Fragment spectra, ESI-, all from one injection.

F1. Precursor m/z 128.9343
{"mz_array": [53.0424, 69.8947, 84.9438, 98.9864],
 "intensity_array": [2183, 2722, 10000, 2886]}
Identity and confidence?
Reads as inorganic or metal-containing ion. The spectrum may be mixed. Retention time: 1488 s. CE 53.

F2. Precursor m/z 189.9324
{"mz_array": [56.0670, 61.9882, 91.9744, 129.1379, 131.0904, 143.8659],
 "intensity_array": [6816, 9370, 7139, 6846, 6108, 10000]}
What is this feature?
Reads as inorganic or metal-containing ion. This scan alone may not settle the call. The spectrum may be mixed. Retention time: 1488 s. CE 53.

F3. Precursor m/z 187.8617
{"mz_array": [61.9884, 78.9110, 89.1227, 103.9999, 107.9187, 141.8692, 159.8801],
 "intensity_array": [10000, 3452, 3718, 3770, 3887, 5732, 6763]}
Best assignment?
Reads as inorganic or metal-containing ion. This scan alone may not settle the call. Retention time: 1475 s. CE 53.

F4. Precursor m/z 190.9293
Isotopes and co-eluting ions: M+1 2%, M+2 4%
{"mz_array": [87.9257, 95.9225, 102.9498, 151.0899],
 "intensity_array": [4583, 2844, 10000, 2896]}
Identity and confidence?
Reads as inorganic or metal-containing ion. Retention time: 1500 s. CE 53.

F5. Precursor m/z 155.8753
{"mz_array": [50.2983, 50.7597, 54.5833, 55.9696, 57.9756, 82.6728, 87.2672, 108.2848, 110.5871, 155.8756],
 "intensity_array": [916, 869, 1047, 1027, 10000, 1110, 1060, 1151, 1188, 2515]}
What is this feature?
Reads as inorganic or metal-containing ion. This scan alone may not settle the call. Retention time: 1494 s. CE 53.

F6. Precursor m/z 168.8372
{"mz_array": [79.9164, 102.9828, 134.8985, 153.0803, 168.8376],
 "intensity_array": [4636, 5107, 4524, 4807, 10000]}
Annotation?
Reads as inorganic or metal-containing ion. Retention time: 1501 s. CE 53.

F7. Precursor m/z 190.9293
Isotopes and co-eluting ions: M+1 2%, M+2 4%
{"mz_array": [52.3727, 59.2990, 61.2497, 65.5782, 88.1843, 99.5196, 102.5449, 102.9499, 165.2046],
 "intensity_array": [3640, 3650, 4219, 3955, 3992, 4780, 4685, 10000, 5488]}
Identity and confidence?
Reads as inorganic or metal-containing ion. This scan alone may not settle the call. Retention time: 1477 s. CE 53.

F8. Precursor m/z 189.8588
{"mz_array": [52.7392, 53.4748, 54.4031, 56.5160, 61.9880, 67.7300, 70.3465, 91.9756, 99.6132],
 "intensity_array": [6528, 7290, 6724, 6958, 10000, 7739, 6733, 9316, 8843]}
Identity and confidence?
Reads as inorganic or metal-containing ion. This scan alone may not settle the call. Retention time: 1485 s. CE 53.

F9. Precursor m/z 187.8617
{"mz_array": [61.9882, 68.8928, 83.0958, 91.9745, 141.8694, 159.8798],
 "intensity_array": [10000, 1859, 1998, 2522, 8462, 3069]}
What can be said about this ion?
Reads as inorganic or metal-containing ion. This scan alone may not settle the call. Retention time: 1497 s. CE 53.

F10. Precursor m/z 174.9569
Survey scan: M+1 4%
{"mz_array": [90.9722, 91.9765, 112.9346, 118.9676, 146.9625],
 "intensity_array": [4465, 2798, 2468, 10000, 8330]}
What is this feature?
Reads as inorganic or metal-containing ion. Retention time: 1484 s. CE 53.

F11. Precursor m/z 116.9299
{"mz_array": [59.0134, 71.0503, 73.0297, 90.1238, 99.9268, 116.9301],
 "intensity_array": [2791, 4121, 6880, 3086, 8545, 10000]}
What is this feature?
Reads as inorganic or metal-containing ion. This scan alone may not settle the call. The spectrum may be mixed. Retention time: 1498 s. CE 53.

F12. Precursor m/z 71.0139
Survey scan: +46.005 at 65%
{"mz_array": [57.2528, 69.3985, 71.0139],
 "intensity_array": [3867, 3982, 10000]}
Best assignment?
Ion formula probably C3H3O2-. This ion alone may not settle the call. Retention time: 1492 s. CE 53.

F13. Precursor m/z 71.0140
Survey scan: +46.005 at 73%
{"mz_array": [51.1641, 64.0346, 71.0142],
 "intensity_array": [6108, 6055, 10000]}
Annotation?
Ion formula probably C3H3O2-. This ion alone may not settle the call. Some main peaks are unassigned, so the spectrum may be mixed. Retention time: 1468 s. CE 53.

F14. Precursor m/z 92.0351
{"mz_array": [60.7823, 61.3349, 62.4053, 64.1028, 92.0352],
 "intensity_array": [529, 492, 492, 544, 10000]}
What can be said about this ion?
Ion formula C2H6NO3-; adduct and structure open. This scan alone may not settle the call. Retention time: 1474 s. CE 53.

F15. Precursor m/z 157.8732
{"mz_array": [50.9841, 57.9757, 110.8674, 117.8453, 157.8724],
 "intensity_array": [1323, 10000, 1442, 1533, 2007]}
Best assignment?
Reads as inorganic or metal-containing ion. Retention time: 1485 s. CE 53.

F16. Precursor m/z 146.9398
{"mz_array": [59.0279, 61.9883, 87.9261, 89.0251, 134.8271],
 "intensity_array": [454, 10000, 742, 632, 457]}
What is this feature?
Reads as inorganic or metal-containing ion. This scan alone may not settle the call. The spectrum may be mixed. Retention time: 1484 s. CE 53.

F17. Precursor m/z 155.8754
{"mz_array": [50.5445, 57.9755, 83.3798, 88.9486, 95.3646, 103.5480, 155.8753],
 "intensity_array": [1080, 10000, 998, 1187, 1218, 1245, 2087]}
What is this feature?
Reads as inorganic or metal-containing ion. This scan alone may not settle the call. Retention time: 1471 s. CE 53.

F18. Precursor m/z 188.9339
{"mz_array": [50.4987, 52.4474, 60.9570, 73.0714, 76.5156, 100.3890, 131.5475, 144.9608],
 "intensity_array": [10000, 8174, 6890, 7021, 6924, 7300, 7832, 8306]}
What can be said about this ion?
Reads as inorganic or metal-containing ion. This scan alone may not settle the call. The spectrum may be mixed. Retention time: 1462 s. CE 53.

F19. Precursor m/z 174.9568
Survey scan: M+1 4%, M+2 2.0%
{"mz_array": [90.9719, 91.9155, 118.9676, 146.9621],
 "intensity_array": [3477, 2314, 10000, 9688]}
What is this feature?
Likely calcium adduct ion: CaC3H3O6-. Retention time: 1461 s. CE 53.

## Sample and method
Source: Rattus norvegicus
Acquired on: Thermo Q Exactive Orbitrap
Treatment: vehicle (saline)
Health: control (group housed)
Time: 3 weeks treatment
Material: serum
Run details: chromatography: HILIC; SeQuant ZIC-HILIC (150 x 2.1mm,5um); group: Control
Dataset: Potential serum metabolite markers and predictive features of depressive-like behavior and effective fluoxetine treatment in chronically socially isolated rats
